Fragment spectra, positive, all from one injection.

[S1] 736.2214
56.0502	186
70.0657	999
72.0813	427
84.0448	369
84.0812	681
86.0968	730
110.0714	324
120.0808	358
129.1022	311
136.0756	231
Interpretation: Low-mass fragments fit 136.0756 C8H10NO+, 129.1022 C6H13N2O+, 120.0808 C8H10N+, 110.0714 C5H8N3+, 86.0968 C5H12N+, 84.0812 C5H10N+, 84.0448 C4H6NO+, 72.0813 C4H10N+, 70.0657 C4H8N+, 56.0502 C3H6N+. Often a marker: 136.0756 (tyrosine immonium), 120.0808 (phenylalanine immonium), 110.0714 (histidine immonium); isomers are possible. RT = 151 s

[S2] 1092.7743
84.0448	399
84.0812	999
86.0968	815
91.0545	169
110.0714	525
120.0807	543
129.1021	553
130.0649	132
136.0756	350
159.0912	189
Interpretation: Low-mass fragments fit 136.0756 C8H10NO+, 130.0649 C9H8N+, 129.1021 C6H13N2O+, 120.0807 C8H10N+, 110.0714 C5H8N3+, 91.0545 C7H7+, 86.0968 C5H12N+, 84.0812 C5H10N+, 84.0448 C4H6NO+. Often a marker: 136.0756 (tyrosine immonium), 120.0807 (phenylalanine immonium), 110.0714 (histidine immonium); isomers are possible. RT = 152 s

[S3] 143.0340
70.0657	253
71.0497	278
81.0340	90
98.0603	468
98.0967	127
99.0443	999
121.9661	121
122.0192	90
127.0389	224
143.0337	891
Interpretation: Losses from the precursor: CO2 to 99.0443. Low-mass fragments fit 127.0389 C6H7O3+, 99.0443 C5H7O2+, 81.0340 C5H5O+, 71.0497 C4H7O+. RT = 153 s

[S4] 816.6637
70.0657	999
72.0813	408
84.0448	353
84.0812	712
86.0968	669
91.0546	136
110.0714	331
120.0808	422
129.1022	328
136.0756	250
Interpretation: Low-mass fragments fit 136.0756 C8H10NO+, 129.1022 C6H13N2O+, 120.0808 C8H10N+, 110.0714 C5H8N3+, 91.0546 C7H7+, 86.0968 C5H12N+, 84.0812 C5H10N+, 84.0448 C4H6NO+, 72.0813 C4H10N+, 70.0657 C4H8N+. Often a marker: 136.0756 (tyrosine immonium), 120.0808 (phenylalanine immonium), 110.0714 (histidine immonium); isomers are possible. RT = 153 s

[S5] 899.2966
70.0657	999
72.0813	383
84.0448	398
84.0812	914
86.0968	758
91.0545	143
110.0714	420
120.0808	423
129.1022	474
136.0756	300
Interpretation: Low-mass fragments fit 136.0756 C8H10NO+, 129.1022 C6H13N2O+, 120.0808 C8H10N+, 110.0714 C5H8N3+, 91.0545 C7H7+, 86.0968 C5H12N+, 84.0812 C5H10N+, 84.0448 C4H6NO+, 72.0813 C4H10N+, 70.0657 C4H8N+. Often a marker: 136.0756 (tyrosine immonium), 120.0808 (phenylalanine immonium), 110.0714 (histidine immonium); isomers are possible. RT = 153 s

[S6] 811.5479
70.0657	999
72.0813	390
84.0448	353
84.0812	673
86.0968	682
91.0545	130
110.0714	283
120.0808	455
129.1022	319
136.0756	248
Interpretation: Low-mass fragments fit 136.0756 C8H10NO+, 129.1022 C6H13N2O+, 120.0808 C8H10N+, 110.0714 C5H8N3+, 91.0545 C7H7+, 86.0968 C5H12N+, 84.0812 C5H10N+, 84.0448 C4H6NO+, 72.0813 C4H10N+, 70.0657 C4H8N+. Often a marker: 136.0756 (tyrosine immonium), 120.0808 (phenylalanine immonium), 110.0714 (histidine immonium); isomers are possible. RT = 154 s

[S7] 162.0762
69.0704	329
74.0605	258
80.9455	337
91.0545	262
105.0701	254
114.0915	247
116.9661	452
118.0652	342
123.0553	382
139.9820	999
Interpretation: Tentative composition C6H12NO4+. Much of the strong signal is not assigned to this ion. RT = 155 s

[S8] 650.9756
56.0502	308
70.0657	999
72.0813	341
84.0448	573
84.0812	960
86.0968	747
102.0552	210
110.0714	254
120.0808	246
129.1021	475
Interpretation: Low-mass fragments fit 129.1021 C6H13N2O+, 120.0808 C8H10N+, 110.0714 C5H8N3+, 102.0552 C4H8NO2+, 86.0968 C5H12N+, 84.0812 C5H10N+, 84.0448 C4H6NO+, 72.0813 C4H10N+, 70.0657 C4H8N+, 56.0502 C3H6N+. Often a marker: 120.0808 (phenylalanine immonium), 110.0714 (histidine immonium), 86.0968 (leucine or isoleucine immonium); isomers are possible. RT = 155 s

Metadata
Instrument: Q Exactive Plus
Preparation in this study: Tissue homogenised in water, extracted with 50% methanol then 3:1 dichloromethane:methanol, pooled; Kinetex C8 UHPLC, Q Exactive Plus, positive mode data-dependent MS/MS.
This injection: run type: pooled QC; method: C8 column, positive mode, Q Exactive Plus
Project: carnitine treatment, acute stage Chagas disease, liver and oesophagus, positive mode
